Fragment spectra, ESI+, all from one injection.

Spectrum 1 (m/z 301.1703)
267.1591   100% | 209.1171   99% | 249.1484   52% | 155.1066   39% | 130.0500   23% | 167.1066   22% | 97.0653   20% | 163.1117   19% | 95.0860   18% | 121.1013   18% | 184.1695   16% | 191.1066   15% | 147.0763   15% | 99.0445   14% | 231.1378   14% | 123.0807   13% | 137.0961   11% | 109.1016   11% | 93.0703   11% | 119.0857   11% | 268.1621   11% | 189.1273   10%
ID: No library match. No confident formula. Fragments with one fitting formula: 121.1013 C9H13+, 119.0857 C9H11+, 109.1016 C8H13+, 99.0445 C5H7O2+, 97.0653 C6H9O+, 95.0860 C7H11+, 93.0703 C7H9+. Eluted at 2.8 min.

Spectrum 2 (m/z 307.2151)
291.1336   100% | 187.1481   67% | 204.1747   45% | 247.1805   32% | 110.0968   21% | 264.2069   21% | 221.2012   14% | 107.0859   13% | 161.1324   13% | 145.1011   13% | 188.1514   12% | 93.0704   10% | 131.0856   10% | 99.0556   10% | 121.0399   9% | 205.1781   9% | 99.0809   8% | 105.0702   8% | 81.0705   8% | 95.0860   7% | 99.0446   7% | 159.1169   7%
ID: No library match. No confident formula. Fragments with one fitting formula: 161.1324 C12H17+, 159.1169 C12H15+, 145.1011 C11H13+, 131.0856 C10H11+, 110.0968 C7H12N+, 107.0859 C8H11+, 105.0702 C8H9+, 99.0809 C6H11O+, 99.0556 C4H7N2O+, 99.0446 C5H7O2+, 95.0860 C7H11+, 93.0704 C7H9+, 81.0705 C6H9+. Eluted at 2.9 min.

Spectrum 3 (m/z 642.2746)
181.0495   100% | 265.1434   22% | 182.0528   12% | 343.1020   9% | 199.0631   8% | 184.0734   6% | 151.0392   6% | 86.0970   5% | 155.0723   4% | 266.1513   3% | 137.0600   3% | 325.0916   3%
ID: [M+NH4]+ of C30H40O14; a weak lead is COc1cc(C(=O)OCC2OC(OC3CC4(C)COC(C)(C3)C4(O)C=CC(C)=CC(=O)O)C(O)C(O)C2O)cc(OC)c1O or something close to it. Estimated probability 0.56. Eluted at 3.0 min.
Possible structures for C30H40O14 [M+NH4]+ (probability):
- COc1cc(C(=O)OCC2OC(OC3CC4(C)COC(C)(C3)C4(O)C=CC(C)=CC(=O)O)C(O)C(O)C2O)cc(OC)c1O (0.56)
- something else (0.44)
Fragment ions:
- 151.0392 = C8H7O3+
- 181.0495 = C9H9O4+
- 265.1434 = C15H21O4+
- 343.1020 = C15H19O9+

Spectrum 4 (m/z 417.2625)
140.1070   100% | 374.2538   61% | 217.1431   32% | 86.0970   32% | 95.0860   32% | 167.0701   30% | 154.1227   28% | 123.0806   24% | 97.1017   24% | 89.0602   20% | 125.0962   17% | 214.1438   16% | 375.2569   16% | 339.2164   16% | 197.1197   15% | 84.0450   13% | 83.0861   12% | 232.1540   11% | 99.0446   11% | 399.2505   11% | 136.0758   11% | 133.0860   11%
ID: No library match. No confident formula. Neutral losses: C6H6 to 339.2164. Fragments with one fitting formula: 154.1227 C9H16NO+, 136.0758 C8H10NO+, 133.0860 C6H13O3+, 99.0446 C5H7O2+, 97.1017 C7H13+, 95.0860 C7H11+, 89.0602 C4H9O2+, 86.0970 C5H12N+, 84.0450 C4H6NO+, 83.0861 C6H11+. Commonly read as 89.0602 (polyethylene glycol unit), 86.0970 (leucine or isoleucine immonium), though other structures fit. Eluted at 3.1 min.

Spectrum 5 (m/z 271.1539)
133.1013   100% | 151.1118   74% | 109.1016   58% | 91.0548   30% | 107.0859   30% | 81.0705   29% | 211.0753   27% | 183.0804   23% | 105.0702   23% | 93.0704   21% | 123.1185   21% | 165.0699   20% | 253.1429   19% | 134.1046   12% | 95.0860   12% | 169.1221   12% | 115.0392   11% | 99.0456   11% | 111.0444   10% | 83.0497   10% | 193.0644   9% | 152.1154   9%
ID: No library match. Formula candidates: C14H23O5+, score 0.90. If right, neutral C14H22O5, [M+H]+. Under C14H23O5+: fragments: 253.1429 C14H21O4+, 183.0804 C13H11O+, 169.1221 C10H17O2+, 151.1118 C10H15O+, 133.1013 C10H13+, 115.0392 C5H7O3+, 111.0444 C6H7O2+, 109.1016 C8H13+, 107.0859 C8H11+, 105.0702 C8H9+, 95.0860 C7H11+, 93.0704 C7H9+, 91.0548 C7H7+, 83.0497 C5H7O+, 81.0705 C6H9+. Neutral losses: H2O to 253.1429, C6H10O5 to 109.1016. Eluted at 3.3 min.

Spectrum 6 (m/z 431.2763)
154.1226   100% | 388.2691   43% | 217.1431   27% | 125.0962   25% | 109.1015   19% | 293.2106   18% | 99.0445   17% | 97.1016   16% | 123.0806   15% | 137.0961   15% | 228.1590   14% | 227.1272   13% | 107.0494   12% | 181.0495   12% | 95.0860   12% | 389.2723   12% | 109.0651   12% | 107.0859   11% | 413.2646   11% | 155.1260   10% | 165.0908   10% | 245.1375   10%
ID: Tentative composition C24H40NaO5+. This spectrum alone may not be enough to confirm it. Estimated probability 0.57. Eluted at 3.3 min.
Possible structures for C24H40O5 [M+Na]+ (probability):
- CC(C(=O)OCCO)C1CCC2C3C(O)CC4CC(O)CCC4(C)C3CCC12C (0.09)
- Haemulcholate, CC(C(O)CC(=O)O)C1CCC2C3C(O)CC4CC(O)CCC4(C)C3CCC12C (0.03)
- something else (0.88)
Fragment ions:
- 95.0860 = C7H11+
- 97.1016 = C7H13+
- 99.0445 = C5H7O2+
- 107.0494 = C7H7O+
- 107.0859 = C8H11+
- 109.0651 = C7H9O+
- 109.1015 = C8H13+
- 137.0961 = C9H13O+
- 165.0908 = C10H13O2+
- 181.0495 = C9H9O4+
- 217.1431 = C11H21O4+
- 227.1272 = C12H19O4+
- 245.1375 = C12H21O5+
- 293.2106 = C18H29O3+
- 413.2646 = C24H38NaO4+

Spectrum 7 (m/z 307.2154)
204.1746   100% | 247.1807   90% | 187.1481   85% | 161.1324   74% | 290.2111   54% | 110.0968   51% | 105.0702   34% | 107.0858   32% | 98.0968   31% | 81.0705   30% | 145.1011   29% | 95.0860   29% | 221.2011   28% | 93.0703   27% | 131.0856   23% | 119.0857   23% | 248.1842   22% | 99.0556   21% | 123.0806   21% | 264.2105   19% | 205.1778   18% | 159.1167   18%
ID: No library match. No confident formula. Neutral losses: HNCO to 264.2105. Fragments with one fitting formula: 161.1324 C12H17+, 159.1167 C12H15+, 145.1011 C11H13+, 131.0856 C10H11+, 119.0857 C9H11+, 110.0968 C7H12N+, 107.0858 C8H11+, 105.0702 C8H9+, 99.0556 C4H7N2O+, 98.0968 C6H12N+, 95.0860 C7H11+, 93.0703 C7H9+, 81.0705 C6H9+. Eluted at 3.4 min.

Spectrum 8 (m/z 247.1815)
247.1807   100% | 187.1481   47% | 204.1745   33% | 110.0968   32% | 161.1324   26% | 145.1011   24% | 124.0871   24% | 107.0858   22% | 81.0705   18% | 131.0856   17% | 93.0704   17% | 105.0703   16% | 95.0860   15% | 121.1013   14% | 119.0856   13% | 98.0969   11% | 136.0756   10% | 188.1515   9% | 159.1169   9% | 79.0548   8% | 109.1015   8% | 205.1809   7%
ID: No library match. Formula candidates: C15H23N2O+, score 0.55. Under C15H23N2O+: assigned ions: 204.1745 C14H22N+, 187.1481 C14H19+, 161.1324 C12H17+, 159.1169 C12H15+, 145.1011 C11H13+, 136.0756 C8H10NO+, 131.0856 C10H11+, 121.1013 C9H13+, 119.0856 C9H11+, 110.0968 C7H12N+, 109.1015 C8H13+, 107.0858 C8H11+, 105.0703 C8H9+, 98.0969 C6H12N+, 95.0860 C7H11+, 93.0704 C7H9+, 81.0705 C6H9+, 79.0548 C6H7+. Eluted at 3.5 min.

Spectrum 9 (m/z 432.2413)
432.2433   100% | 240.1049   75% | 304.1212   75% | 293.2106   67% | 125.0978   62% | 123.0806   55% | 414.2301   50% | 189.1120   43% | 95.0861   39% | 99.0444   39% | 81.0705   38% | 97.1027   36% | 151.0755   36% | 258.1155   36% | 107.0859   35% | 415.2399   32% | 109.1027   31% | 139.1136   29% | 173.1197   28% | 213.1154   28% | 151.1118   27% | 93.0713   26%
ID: Likely formula C21H37NO6S ([M+H]+, ion C21H38NO6S+). Estimated probability 0.75. Eluted at 3.5 min.
Fragment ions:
- 81.0705 = C6H9+
- 95.0861 = C7H11+
- 99.0444 = C5H7O2+
- 107.0859 = C8H11+
- 151.0755 = C9H11O2+
- 151.1118 = C10H15O+
- 173.1197 = C12H15N+•
- 189.1120 = C9H17O4+
- 213.1154 = C14H15NO+•
- 240.1049 = C12H18NO2S+
- 258.1155 = C12H20NO3S+
- 293.2106 = C18H29O3+
- 304.1212 = C13H22NO5S+
- 414.2301 = C21H36NO5S+
- 415.2399 = C21H37NO5S+•
- 432.2433 = precursor

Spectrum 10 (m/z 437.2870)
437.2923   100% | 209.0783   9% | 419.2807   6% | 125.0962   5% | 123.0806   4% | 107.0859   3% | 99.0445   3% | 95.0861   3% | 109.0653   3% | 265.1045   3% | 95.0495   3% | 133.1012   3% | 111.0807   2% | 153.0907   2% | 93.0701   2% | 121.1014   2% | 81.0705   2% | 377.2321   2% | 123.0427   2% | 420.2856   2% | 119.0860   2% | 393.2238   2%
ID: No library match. No confident formula. Fragments with one fitting formula: 133.1012 C10H13+, 121.1014 C9H13+, 119.0860 C9H11+, 111.0807 C7H11O+, 109.0653 C7H9O+, 107.0859 C8H11+, 99.0445 C5H7O2+, 95.0861 C7H11+, 95.0495 C6H7O+, 93.0701 C7H9+, 81.0705 C6H9+. Eluted at 3.5 min.

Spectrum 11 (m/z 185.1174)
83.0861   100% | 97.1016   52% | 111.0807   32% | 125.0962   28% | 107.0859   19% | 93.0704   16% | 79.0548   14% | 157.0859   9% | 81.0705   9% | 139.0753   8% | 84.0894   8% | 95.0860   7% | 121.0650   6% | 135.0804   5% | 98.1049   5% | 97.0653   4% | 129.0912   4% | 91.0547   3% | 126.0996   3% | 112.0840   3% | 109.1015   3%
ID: Tentatively COC(=O)CCCCCCCC(=O)O (C10H18O4, [M+H-H2O]+). Estimated probability 0.57. Eluted at 3.6 min.
Possible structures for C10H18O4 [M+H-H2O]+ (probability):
- COC(=O)CCCCCCCC(=O)O (0.57)
- Sebacic acid, O=C(O)CCCCCCCCC(=O)O (0.06)
- something else (0.37)
Fragment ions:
- 79.0548 = C6H7+
- 81.0705 = C6H9+
- 83.0861 = C6H11+
- 93.0704 = C7H9+
- 95.0860 = C7H11+
- 97.0653 = C6H9O+
- 97.1016 = C7H13+
- 107.0859 = C8H11+
- 111.0807 = C7H11O+
- 121.0650 = C8H9O+
- 129.0912 = C7H13O2+
- 135.0804 = C9H11O+
- 139.0753 = C8H11O2+
- 157.0859 = C8H13O3+

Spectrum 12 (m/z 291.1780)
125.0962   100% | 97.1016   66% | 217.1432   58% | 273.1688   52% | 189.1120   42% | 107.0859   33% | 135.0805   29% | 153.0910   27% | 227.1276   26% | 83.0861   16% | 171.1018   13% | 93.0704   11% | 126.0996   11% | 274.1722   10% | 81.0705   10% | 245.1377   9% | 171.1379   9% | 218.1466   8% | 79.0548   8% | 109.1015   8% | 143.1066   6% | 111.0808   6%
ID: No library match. No confident formula. Neutral losses: H2O to 273.1688. Fragments with one fitting formula: 135.0805 C9H11O+, 111.0808 C7H11O+, 109.1015 C8H13+, 107.0859 C8H11+, 97.1016 C7H13+, 93.0704 C7H9+, 83.0861 C6H11+, 81.0705 C6H9+, 79.0548 C6H7+. Eluted at 3.7 min.

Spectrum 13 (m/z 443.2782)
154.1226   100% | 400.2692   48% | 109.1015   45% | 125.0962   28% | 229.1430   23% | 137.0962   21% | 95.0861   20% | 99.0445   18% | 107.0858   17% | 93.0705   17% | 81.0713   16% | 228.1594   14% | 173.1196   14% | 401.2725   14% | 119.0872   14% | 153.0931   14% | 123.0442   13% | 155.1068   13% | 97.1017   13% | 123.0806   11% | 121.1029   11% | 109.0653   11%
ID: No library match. No confident formula. Fragments with one fitting formula: 155.1068 C9H15O2+, 137.0962 C9H13O+, 123.0442 C7H7O2+, 109.1015 C8H13+, 109.0653 C7H9O+, 107.0858 C8H11+, 99.0445 C5H7O2+, 97.1017 C7H13+, 95.0861 C7H11+, 93.0705 C7H9+. Eluted at 3.7 min.

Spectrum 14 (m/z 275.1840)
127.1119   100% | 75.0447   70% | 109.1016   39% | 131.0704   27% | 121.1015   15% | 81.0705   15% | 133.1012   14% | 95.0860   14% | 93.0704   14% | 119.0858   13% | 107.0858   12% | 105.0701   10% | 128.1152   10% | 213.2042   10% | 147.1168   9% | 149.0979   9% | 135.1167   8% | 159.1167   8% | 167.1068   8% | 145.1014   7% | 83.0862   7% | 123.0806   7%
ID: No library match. Formula candidates: C14H27O5+, score 0.35. Fragments with one fitting formula: 159.1167 C12H15+, 147.1168 C11H15+, 145.1014 C11H13+, 135.1167 C10H15+, 133.1012 C10H13+, 131.0704 C6H11O3+, 127.1119 C8H15O+, 121.1015 C9H13+, 119.0858 C9H11+, 109.1016 C8H13+, 107.0858 C8H11+, 105.0701 C8H9+, 95.0860 C7H11+, 93.0704 C7H9+, 83.0862 C6H11+, 81.0705 C6H9+, 75.0447 C3H7O2+. Eluted at 3.8 min.

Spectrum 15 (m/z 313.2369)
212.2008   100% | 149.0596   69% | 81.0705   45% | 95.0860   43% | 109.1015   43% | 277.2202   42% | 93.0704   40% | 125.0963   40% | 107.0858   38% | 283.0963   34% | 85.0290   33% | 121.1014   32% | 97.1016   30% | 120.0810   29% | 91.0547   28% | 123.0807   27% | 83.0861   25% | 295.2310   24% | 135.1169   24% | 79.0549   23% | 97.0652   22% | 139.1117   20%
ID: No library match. No confident formula. Fragments with one fitting formula: 135.1169 C10H15+, 121.1014 C9H13+, 120.0810 C8H10N+, 109.1015 C8H13+, 107.0858 C8H11+, 97.1016 C7H13+, 97.0652 C6H9O+, 95.0860 C7H11+, 93.0704 C7H9+, 91.0547 C7H7+, 85.0290 C4H5O2+, 83.0861 C6H11+, 81.0705 C6H9+, 79.0549 C6H7+. Commonly read as 120.0810 (phenylalanine immonium), 91.0547 (benzyl or tropylium), though other structures fit. Eluted at 3.9 min.

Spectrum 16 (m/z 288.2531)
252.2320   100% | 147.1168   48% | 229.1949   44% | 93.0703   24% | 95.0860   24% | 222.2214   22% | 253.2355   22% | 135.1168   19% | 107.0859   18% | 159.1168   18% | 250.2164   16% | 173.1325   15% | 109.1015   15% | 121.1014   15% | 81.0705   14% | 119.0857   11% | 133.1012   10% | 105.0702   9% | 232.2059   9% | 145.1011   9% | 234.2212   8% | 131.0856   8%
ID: Tentative composition C16H34NO3+. Estimated probability 0.90. Eluted at 4.0 min.
Fragment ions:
- 81.0705 = C6H9+
- 93.0703 = C7H9+
- 95.0860 = C7H11+
- 105.0702 = C8H9+
- 107.0859 = C8H11+
- 109.1015 = C8H13+
- 119.0857 = C9H11+
- 121.1014 = C9H13+
- 131.0856 = C10H11+
- 133.1012 = C10H13+
- 135.1168 = C10H15+
- 145.1011 = C11H13+
- 147.1168 = C11H15+
- 222.2214 = C15H28N+
- 234.2212 = C16H28N+
- 252.2320 = C16H30NO+

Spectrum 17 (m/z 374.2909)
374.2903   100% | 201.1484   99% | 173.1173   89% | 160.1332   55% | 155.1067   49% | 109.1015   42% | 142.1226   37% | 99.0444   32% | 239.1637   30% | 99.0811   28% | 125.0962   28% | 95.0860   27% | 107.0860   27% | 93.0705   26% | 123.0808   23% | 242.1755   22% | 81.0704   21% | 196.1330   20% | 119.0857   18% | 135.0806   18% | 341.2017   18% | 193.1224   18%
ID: Tentative composition C20H40NO5+. Estimated probability 0.79. Eluted at 4.0 min.
Fragment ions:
- 81.0704 = C6H9+
- 93.0705 = C7H9+
- 95.0860 = C7H11+
- 99.0444 = C5H7O2+
- 99.0811 = C6H11O+
- 107.0860 = C8H11+
- 109.1015 = C8H13+
- 119.0857 = C9H11+
- 135.0806 = C9H11O+
- 142.1226 = C8H16NO+
- 155.1067 = C9H15O2+
- 160.1332 = C8H18NO2+
- 173.1173 = C9H17O3+
- 193.1224 = C12H17O2+
- 196.1330 = C11H18NO2+
- 201.1484 = C11H21O3+
- 242.1755 = C13H24NO3+
- 374.2903 = precursor

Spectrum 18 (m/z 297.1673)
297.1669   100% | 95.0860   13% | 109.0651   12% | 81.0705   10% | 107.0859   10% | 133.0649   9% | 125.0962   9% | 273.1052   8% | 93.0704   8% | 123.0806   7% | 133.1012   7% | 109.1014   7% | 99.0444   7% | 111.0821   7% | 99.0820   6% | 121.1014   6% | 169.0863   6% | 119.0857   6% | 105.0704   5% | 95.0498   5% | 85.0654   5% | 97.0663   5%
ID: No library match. No confident formula. Fragments with one fitting formula: 133.1012 C10H13+, 121.1014 C9H13+, 119.0857 C9H11+, 109.1014 C8H13+, 107.0859 C8H11+, 105.0704 C8H9+, 99.0444 C5H7O2+, 95.0860 C7H11+, 95.0498 C6H7O+, 93.0704 C7H9+, 85.0654 C5H9O+, 81.0705 C6H9+. Eluted at 4.0 min.

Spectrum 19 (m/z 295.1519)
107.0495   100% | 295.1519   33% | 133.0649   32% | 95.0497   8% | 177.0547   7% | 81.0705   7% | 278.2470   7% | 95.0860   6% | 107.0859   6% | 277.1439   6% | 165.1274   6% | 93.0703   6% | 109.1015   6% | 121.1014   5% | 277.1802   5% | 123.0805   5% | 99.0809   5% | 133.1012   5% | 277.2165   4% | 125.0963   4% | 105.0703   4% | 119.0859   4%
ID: Tentative composition C14H24NaO5+. Another ion of the same compound would help confirm this. Estimated probability 0.89. Eluted at 4.2 min.
Fragment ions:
- 81.0705 = C6H9+
- 93.0703 = C7H9+
- 95.0497 = C6H7O+
- 95.0860 = C7H11+
- 99.0809 = C6H11O+
- 105.0703 = C8H9+
- 107.0495 = C7H7O+
- 107.0859 = C8H11+
- 109.1015 = C8H13+
- 121.1014 = C9H13+
- 133.0649 = C9H9O+
- 133.1012 = C10H13+
- 165.1274 = C11H17O+
- 295.1519 = precursor

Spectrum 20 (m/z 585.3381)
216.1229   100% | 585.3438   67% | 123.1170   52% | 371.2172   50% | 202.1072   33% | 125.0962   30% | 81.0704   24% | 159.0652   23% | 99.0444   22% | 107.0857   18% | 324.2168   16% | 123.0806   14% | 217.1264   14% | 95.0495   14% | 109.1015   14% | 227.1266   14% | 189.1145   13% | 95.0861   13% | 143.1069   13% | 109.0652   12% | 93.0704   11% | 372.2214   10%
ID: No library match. Formula candidates: C29H49N2O10+, score 0.38. Fragments with one fitting formula: 143.1069 C8H15O2+, 123.1170 C9H15+, 109.1015 C8H13+, 109.0652 C7H9O+, 107.0857 C8H11+, 99.0444 C5H7O2+, 95.0861 C7H11+, 95.0495 C6H7O+, 93.0704 C7H9+, 81.0704 C6H9+. Eluted at 4.4 min.

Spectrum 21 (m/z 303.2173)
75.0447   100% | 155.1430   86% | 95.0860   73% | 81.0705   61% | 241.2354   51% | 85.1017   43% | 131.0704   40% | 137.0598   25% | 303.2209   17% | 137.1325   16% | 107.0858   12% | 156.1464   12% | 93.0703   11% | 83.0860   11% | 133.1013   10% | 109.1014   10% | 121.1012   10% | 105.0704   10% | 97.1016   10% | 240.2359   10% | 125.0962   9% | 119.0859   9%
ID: Tentative composition C16H31O5+. Estimated probability 0.63. Eluted at 4.4 min.
Fragment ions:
- 75.0447 = C3H7O2+
- 81.0705 = C6H9+
- 83.0860 = C6H11+
- 85.1017 = C6H13+
- 93.0703 = C7H9+
- 95.0860 = C7H11+
- 97.1016 = C7H13+
- 105.0704 = C8H9+
- 107.0858 = C8H11+
- 109.1014 = C8H13+
- 119.0859 = C9H11+
- 121.1012 = C9H13+
- 131.0704 = C6H11O3+
- 133.1013 = C10H13+
- 137.0598 = C8H9O2+
- 137.1325 = C10H17+
- 155.1430 = C10H19O+

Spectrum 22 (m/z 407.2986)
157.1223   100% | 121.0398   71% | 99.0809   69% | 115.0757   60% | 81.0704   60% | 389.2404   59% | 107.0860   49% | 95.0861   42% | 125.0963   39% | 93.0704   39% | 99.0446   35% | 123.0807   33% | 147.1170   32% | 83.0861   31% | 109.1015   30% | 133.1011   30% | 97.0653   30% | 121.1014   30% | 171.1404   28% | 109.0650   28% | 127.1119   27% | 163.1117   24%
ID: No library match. No confident formula. Fragments with one fitting formula: 147.1170 C11H15+, 133.1011 C10H13+, 127.1119 C8H15O+, 121.1014 C9H13+, 115.0757 C6H11O2+, 109.1015 C8H13+, 109.0650 C7H9O+, 107.0860 C8H11+, 99.0809 C6H11O+, 99.0446 C5H7O2+, 97.0653 C6H9O+, 95.0861 C7H11+, 93.0704 C7H9+, 83.0861 C6H11+, 81.0704 C6H9+. Eluted at 4.6 min.

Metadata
Study organism: Homo sapiens
Mass spectrometer: Q Exactive
Study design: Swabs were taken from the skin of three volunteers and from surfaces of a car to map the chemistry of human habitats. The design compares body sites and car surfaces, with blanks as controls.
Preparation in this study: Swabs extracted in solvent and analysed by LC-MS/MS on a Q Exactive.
Area: driver
Material: car surface swab
Dataset: MS Group 3 through 3
Tags: GNPS, Environmental Chemistry, Human Habitats
Accession: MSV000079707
